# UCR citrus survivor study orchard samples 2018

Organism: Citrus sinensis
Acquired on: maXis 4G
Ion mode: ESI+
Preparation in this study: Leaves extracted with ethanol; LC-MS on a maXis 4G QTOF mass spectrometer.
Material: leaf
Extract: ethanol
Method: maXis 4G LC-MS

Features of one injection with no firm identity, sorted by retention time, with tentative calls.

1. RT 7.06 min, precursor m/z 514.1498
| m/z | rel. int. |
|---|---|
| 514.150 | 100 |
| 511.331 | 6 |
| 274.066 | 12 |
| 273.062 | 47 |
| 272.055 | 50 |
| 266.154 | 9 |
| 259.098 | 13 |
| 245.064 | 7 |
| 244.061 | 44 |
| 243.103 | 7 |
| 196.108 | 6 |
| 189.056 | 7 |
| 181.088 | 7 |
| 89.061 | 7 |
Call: Tentative composition C29H24NO8+. Confidence 0.61.
Fragment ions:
  514.150 precursor
  273.062 C14H11NO5+•
  272.055 C14H10NO5+
  259.098 C18H13NO+•
  244.061 C13H10NO4+
  243.103 C18H13N+•
  181.088 C13H11N+•
Candidates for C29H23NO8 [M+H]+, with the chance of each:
  COc1ccc2ccc(=O)oc2c1C=CC1(C)COc2c(ccc3c(=O)c4c(O)cc(O)cc4n(C)c23)O1 (in silico), p=0.12
  something else, p=0.88

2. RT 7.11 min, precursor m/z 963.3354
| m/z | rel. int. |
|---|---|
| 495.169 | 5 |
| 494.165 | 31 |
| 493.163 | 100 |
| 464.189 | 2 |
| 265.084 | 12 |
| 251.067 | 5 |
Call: Ion C58H52NaO12+, likely [2M+Na]+ of C29H26O6; structure open. This ion alone may not settle the call. Confidence 0.70.
Fragment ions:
  265.084 C15H14NaO3+
  251.067 C14H12NaO3+

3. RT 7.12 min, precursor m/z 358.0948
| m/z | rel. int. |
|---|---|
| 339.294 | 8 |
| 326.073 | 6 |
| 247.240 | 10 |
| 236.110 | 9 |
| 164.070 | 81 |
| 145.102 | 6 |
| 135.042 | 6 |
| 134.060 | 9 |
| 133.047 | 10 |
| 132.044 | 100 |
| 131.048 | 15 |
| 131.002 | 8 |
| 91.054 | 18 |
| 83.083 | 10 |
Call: Tentative composition C18H17ClN3O3+. Confidence 0.61.
Fragment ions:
  164.070 C9H10NO2+
  145.102 C11H13+
  134.060 C8H8NO+
  132.044 C8H6NO+
  131.048 C7H5N3+•
  91.054 C7H7+
Candidates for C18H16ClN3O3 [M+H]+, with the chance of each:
  COC(=O)Nc1ccccc1COc1ccn(-c2ccc(Cl)cc2)n1, p=0.38
  something else, p=0.62

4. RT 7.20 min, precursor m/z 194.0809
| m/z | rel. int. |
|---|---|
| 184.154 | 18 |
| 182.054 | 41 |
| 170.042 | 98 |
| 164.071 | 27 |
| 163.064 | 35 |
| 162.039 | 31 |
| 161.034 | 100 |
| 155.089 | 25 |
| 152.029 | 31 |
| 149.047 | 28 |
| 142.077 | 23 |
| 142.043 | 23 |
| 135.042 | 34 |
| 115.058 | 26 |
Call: Tentative composition C10H12NO3+. Much of the strong signal is not assigned to this ion.

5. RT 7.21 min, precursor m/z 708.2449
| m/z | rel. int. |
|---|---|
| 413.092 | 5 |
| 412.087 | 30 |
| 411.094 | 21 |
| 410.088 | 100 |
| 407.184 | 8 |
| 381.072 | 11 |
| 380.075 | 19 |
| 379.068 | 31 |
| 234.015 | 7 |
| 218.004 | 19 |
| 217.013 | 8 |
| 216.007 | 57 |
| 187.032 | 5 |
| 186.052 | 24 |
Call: No annotation.

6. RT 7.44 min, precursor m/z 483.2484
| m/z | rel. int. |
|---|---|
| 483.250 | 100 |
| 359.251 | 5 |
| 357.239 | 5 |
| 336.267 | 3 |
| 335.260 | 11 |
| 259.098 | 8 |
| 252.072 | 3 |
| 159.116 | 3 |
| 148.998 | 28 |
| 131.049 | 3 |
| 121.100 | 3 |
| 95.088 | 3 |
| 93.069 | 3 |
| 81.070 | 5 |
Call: Tentatively CCC=CCC=CCC=CCCCCCCCC(=O)OCC(O)COP(=O)(O)OCC or a related isomer (C23H41O7P, [M+Na]+). This scan alone may not settle the call. Confidence 0.52.
Fragment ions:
  483.250 precursor
  159.116 C12H15+
  148.998 C2H7NaO4P+
  131.049 C9H7O+
  121.100 C9H13+
  93.069 C7H9+
  81.070 C6H9+
Candidates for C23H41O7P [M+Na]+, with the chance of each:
  CCC=CCC=CCC=CCCCCCCCC(=O)OCC(O)COP(=O)(O)OCC, p=0.39
  something else, p=0.61

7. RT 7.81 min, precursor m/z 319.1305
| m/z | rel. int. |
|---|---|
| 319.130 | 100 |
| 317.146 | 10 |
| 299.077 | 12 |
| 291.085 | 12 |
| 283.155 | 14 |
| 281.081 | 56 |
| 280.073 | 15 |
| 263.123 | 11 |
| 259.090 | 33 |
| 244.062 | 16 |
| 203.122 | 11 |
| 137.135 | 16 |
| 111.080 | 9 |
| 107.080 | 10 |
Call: The ion is C19H20NaO3+. This ion alone may not settle the call. Much of the strong signal is not assigned to this ion.

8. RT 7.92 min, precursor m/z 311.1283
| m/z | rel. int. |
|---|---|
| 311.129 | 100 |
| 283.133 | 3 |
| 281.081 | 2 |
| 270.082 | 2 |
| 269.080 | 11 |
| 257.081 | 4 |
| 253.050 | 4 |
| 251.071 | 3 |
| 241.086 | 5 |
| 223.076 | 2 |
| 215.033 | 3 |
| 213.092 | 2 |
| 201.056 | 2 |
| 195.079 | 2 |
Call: Ion C19H19O4+, likely [M+H]+ of C19H18O4; structure open. Confidence 0.80.
Fragment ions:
  311.129 precursor
  283.133 C18H19O3+ (loss of CO)
  281.081 C17H13O4+ (loss of C2H6)
  269.080 C16H13O4+ (loss of C3H6)
  257.081 C15H13O4+ (loss of C4H6)
  253.050 C15H9O4+ (loss of C4H10)
  241.086 C15H13O3+ (loss of C4H6O)
  223.076 C15H11O2+ (loss of C4H8O2)
  215.033 C12H7O4+ (loss of C7H12)
  195.079 C14H11O+
